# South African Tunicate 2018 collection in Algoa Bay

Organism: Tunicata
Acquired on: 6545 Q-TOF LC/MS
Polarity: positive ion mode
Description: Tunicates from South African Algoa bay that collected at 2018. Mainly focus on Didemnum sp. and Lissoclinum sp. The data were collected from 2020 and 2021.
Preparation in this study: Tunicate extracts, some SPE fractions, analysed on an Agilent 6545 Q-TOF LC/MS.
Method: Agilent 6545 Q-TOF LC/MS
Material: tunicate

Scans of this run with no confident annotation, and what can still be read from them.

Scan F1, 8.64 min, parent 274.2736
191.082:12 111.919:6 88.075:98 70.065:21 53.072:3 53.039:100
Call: Ion formula C16H36NO2+; adduct and structure open.
Ranked candidates: Palmitic acid, CCCCCCCCCCCCCCCC(=O)O as [M+NH4]+ 0.30 | Lauryldiethanolamine, CCCCCCCCCCCCN(CCO)CCO as [M+H]+ 0.03 | something else 0.67
Assigned peaks: 88.075 C4H10NO+ | 70.065 C4H8N+ | 53.039 C4H5+

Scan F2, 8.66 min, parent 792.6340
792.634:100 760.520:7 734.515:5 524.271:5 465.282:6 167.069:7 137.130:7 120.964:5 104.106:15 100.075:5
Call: Best ion formula, uncertain: C47H86NO8+.

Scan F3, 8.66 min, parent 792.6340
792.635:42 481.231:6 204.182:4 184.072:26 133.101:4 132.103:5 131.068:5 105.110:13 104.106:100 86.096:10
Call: Best ion formula, uncertain: C47H86NO8+.
Assigned peaks: 792.635 C47H86NO8+ precursor | 184.072 C9H12O4+• | 133.101 C10H13+ | 104.106 C5H14NO+ | 86.096 C5H12N+

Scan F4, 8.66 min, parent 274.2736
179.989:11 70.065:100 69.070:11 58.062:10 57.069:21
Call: Ion C16H36NO2+, likely [M+H]+ of C16H35NO2; structure open. Class: Fatty Acyls.
Ranked candidates: Lauryldiethanolamine, CCCCCCCCCCCCN(CCO)CCO as [M+H]+ 0.37 | Ethyl myristate, CCCCCCCCCCCCCC(=O)OCC as [M+NH4]+ 0.10 | something else 0.53
Assigned peaks: 70.065 C4H8N+ | 69.070 C5H9+ | 57.069 C4H9+

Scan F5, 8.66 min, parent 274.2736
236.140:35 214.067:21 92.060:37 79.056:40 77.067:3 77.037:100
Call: Best ion formula, uncertain: C16H36NO2+. Much of the strong signal is not assigned to this ion.

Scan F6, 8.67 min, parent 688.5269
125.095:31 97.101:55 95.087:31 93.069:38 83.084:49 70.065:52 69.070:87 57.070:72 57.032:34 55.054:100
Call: Ion formula C38H75NO7P+; adduct and structure open. Class: Glycerophospholipids. This scan alone may not settle the call.
Assigned peaks: 125.095 C8H13O+ | 97.101 C7H13+ | 93.069 C7H9+ | 70.065 C4H8N+ | 69.070 C5H9+ | 57.070 C4H9+ | 55.054 C4H7+

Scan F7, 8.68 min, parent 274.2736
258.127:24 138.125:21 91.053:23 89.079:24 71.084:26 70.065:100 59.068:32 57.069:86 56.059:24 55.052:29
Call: [M+H]+ of C16H35NO2; a weak lead is Lauryldiethanolamine, CCCCCCCCCCCCN(CCO)CCO or something close to it. Class: Fatty Acyls.
Ranked candidates: Lauryldiethanolamine, CCCCCCCCCCCCN(CCO)CCO as [M+H]+ 0.43 | Ethyl myristate, CCCCCCCCCCCCCC(=O)OCC as [M+NH4]+ 0.17 | Butyl laurate, CCCCCCCCCCCC(=O)OCCCC as [M+NH4]+ 0.04 | something else 0.36
Assigned peaks: 71.084 C5H11+ | 70.065 C4H8N+ | 57.069 C4H9+

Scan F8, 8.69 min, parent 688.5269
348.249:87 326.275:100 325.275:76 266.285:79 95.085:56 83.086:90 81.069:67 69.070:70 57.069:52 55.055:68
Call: Best ion formula, uncertain: C38H75NO7P+. Class: Glycerophospholipids.
Assigned peaks: 325.275 C20H37O3+ | 266.285 C18H36N+ | 95.085 C7H11+ | 83.086 C6H11+ | 81.069 C6H9+ | 69.070 C5H9+ | 57.069 C4H9+ | 55.055 C4H7+

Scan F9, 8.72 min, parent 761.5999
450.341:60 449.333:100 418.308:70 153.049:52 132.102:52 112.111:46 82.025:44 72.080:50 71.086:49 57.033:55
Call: Low-mass fragments fit 132.102 C6H14NO2+, 72.080 C4H10N+, 71.086 C5H11+, 57.033 C3H5O+.

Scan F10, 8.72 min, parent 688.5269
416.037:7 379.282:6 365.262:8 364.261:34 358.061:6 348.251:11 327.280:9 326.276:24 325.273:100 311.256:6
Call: Best ion formula, uncertain: C38H75NO7P+. Class: Glycerophospholipids.
Assigned peaks: 364.261 C18H39NO4P+ | 325.273 C20H37O3+

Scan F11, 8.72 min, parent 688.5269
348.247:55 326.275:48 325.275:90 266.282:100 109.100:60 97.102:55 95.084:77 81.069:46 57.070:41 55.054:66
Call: Best ion formula, uncertain: C38H75NO7P+. Class: Glycerophospholipids.
Assigned peaks: 325.275 C20H37O3+ | 109.100 C8H13+ | 97.102 C7H13+ | 57.070 C4H9+ | 55.054 C4H7+

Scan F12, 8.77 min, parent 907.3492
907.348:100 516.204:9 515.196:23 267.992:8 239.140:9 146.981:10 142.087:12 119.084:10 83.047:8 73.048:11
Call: Tentatively CC(C)(c1ccccc1)c1ccc(OP2(=O)OCC3(CO2)COP(=O)(Oc2ccc(C(C)(C)c4ccccc4)cc2C(C)(C)c2ccccc2)OC3)c(C(C)(C)c2ccccc2)c1 (C53H58O8P2, [M+Na]+). Another ion of the same compound would help confirm this.
Assigned peaks: 907.348 C53H58NaO8P2+ precursor | 146.981 C2H5NaO4P+ | 83.047 C3H8NaO+

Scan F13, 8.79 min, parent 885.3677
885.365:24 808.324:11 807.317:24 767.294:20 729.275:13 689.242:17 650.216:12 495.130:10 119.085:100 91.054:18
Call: Tentatively CC(C)(c1ccccc1)c1ccc(OP2(=O)OCC3(CO2)COP(=O)(Oc2ccc(C(C)(C)c4ccccc4)cc2C(C)(C)c2ccccc2)OC3)c(C(C)(C)c2ccccc2)c1 (C53H58O8P2, [M+H]+).
Ranked candidates for C53H58O8P2 [M+H]+: CC(C)(c1ccccc1)c1ccc(OP2(=O)OCC3(CO2)COP(=O)(Oc2ccc(C(C)(C)c4ccccc4)cc2C(C)(C)c2ccccc2)OC3)c(C(C)(C)c2ccccc2)c1 0.63 | something else 0.37
Assigned peaks: 885.365 C53H59O8P2+ precursor | 808.324 C47H54O8P2+• | 807.317 C47H53O8P2+ | 767.294 C51H44O5P+ | 729.275 C41H47O8P2+ | 119.085 C9H11+ | 91.054 C7H7+

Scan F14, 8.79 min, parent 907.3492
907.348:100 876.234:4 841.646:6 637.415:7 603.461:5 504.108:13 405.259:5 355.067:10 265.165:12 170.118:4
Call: Best ion formula, uncertain: C53H58NaO8P2+. Another ion of the same compound would help confirm this.

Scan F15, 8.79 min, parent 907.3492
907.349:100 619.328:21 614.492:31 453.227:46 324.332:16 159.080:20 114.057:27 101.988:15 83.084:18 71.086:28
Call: Best ion formula, uncertain: C53H58NaO8P2+. Another ion of the same compound would help confirm this.

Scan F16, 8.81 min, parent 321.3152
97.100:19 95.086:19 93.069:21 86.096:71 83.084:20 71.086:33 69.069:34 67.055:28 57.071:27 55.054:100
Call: Low-mass fragments fit 95.086 C7H11+, 86.096 C5H12N+, 71.086 C5H11+, 69.069 C5H9+, 57.071 C4H9+, 55.054 C4H7+.

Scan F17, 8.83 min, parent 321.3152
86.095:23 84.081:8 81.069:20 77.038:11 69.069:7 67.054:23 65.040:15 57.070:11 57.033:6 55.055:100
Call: Low-mass fragments fit 84.081 C5H10N+, 77.038 C6H5+, 69.069 C5H9+, 67.054 C5H7+, 57.070 C4H9+, 57.033 C3H5O+, 55.055 C4H7+.

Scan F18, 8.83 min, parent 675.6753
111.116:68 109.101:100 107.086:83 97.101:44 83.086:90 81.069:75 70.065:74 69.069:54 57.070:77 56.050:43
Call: Ion C44H87N2O2+, likely [2M+H]+ of C22H43NO; structure open. Another ion of the same compound would help confirm this.
Assigned peaks: 109.101 C8H13+ | 107.086 C8H11+ | 97.101 C7H13+ | 83.086 C6H11+ | 81.069 C6H9+ | 70.065 C4H8N+ | 69.069 C5H9+ | 57.070 C4H9+ | 56.050 C3H6N+

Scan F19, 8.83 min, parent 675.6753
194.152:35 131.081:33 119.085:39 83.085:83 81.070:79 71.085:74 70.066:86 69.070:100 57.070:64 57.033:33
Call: Likely the lipid FA 22:1 amide (C22H43NO, [2M+H]+). Another ion of the same compound would help confirm this.
Assigned peaks: 131.081 C5H11N2O2+ | 119.085 C9H11+ | 83.085 C6H11+ | 81.070 C6H9+ | 71.085 C5H11+ | 70.066 C4H8N+ | 69.070 C5H9+ | 57.070 C4H9+ | 57.033 C3H5O+

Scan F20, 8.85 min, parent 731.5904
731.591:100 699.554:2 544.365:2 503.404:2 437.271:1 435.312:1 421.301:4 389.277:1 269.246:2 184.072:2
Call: No confident match or formula.

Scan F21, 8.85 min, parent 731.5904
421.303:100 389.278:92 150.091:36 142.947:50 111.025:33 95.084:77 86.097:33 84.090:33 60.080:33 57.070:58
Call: Low-mass fragments fit 86.097 C5H12N+, 57.070 C4H9+.

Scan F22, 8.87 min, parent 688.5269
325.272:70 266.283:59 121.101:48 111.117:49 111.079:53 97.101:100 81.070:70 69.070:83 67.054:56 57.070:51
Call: Ion C38H75NO7P+, likely [M+H]+ of C38H74NO7P; structure open. This scan alone may not settle the call.
Assigned peaks: 325.272 C20H37O3+ | 266.283 C18H36N+ | 121.101 C9H13+ | 111.117 C8H15+ | 97.101 C7H13+ | 81.070 C6H9+ | 69.070 C5H9+ | 67.054 C5H7+ | 57.070 C4H9+

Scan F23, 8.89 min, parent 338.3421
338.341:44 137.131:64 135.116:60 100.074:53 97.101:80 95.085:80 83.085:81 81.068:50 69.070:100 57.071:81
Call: Ion C22H44NO+, likely [M+H]+ of C22H43NO; structure open. This scan alone may not settle the call.
Ranked candidates for C22H43NO [M+H]+: N-cyclohexylhexadecanamide, CCCCCCCCCCCCCCCC(=O)NC1CCCCC1 0.45 | something else 0.55
Assigned peaks: 338.341 C22H44NO+ precursor | 135.116 C10H15+ | 97.101 C7H13+ | 95.085 C7H11+ | 83.085 C6H11+ | 69.070 C5H9+

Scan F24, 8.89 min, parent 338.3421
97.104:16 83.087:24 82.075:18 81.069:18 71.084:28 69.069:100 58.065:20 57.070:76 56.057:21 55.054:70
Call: Ion C22H44NO+, likely [M+H]+ of C22H43NO; structure open.
Assigned peaks: 69.069 C5H9+ | 58.065 C3H8N+ | 57.070 C4H9+ | 55.054 C4H7+

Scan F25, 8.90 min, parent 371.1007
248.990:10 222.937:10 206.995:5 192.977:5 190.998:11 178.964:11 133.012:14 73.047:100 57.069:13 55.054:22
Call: Likely siloxane background ion.

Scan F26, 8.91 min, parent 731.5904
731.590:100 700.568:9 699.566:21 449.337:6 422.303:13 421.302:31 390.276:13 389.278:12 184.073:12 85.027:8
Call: Precursor loses CH4O to 699.566.

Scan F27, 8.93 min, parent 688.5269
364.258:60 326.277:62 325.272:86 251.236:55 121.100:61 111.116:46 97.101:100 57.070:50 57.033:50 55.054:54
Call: Best ion formula, uncertain: C38H75NO7P+. Class: Glycerophospholipids.
Assigned peaks: 325.272 C20H37O3+ | 251.236 C17H31O+ | 97.101 C7H13+ | 57.070 C4H9+ | 57.033 C3H5O+ | 55.054 C4H7+

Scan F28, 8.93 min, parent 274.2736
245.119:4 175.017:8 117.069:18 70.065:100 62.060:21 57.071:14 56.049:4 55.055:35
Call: [M+H]+ of C16H35NO2; a weak lead is Lauryldiethanolamine, CCCCCCCCCCCCN(CCO)CCO or something close to it. Class: Fatty Acyls.
Ranked candidates: Lauryldiethanolamine, CCCCCCCCCCCCN(CCO)CCO as [M+H]+ 0.53 | Ethyl myristate, CCCCCCCCCCCCCC(=O)OCC as [M+NH4]+ 0.10 | something else 0.37
Assigned peaks: 70.065 C4H8N+ | 62.060 C2H8NO+ | 56.049 C3H6N+ | 55.055 C4H7+

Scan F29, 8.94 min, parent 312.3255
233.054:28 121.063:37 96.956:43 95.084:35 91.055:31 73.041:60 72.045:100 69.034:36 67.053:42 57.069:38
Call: Best ion formula, uncertain: C20H42NO+. This scan alone may not settle the call.

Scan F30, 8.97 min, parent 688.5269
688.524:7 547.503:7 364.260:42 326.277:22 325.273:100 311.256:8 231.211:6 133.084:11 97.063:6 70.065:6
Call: Best ion formula, uncertain: C38H75NO7P+.
Assigned peaks: 688.524 C38H75NO7P+ precursor | 364.260 C18H39NO4P+ | 325.273 C20H37O3+ | 311.256 C19H35O3+ | 231.211 C17H27+ | 70.065 C4H8N+

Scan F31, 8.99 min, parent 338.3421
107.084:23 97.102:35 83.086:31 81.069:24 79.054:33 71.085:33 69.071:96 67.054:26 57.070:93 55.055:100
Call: Ion C22H44NO+, likely [M+H]+ of C22H43NO; structure open. Class: Fatty Acyls. This scan alone may not settle the call.
Assigned peaks: 83.086 C6H11+ | 81.069 C6H9+ | 79.054 C6H7+ | 71.085 C5H11+ | 69.071 C5H9+ | 67.054 C5H7+ | 57.070 C4H9+ | 55.055 C4H7+

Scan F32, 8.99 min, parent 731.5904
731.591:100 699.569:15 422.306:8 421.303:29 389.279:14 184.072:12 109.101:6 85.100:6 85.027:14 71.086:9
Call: Low-mass fragments fit 109.101 C8H13+, 85.100 C6H13+, 85.027 C4H5O2+, 71.086 C5H11+.

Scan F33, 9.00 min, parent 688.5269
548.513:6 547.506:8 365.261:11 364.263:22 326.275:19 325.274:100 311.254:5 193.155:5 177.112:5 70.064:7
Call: Best ion formula, uncertain: C38H75NO7P+.
Assigned peaks: 547.506 C36H67O3+ | 325.274 C20H37O3+ | 70.064 C4H8N+

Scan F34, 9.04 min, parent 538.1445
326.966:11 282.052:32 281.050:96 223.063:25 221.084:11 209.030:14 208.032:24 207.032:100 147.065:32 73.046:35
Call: Likely siloxane background ion.
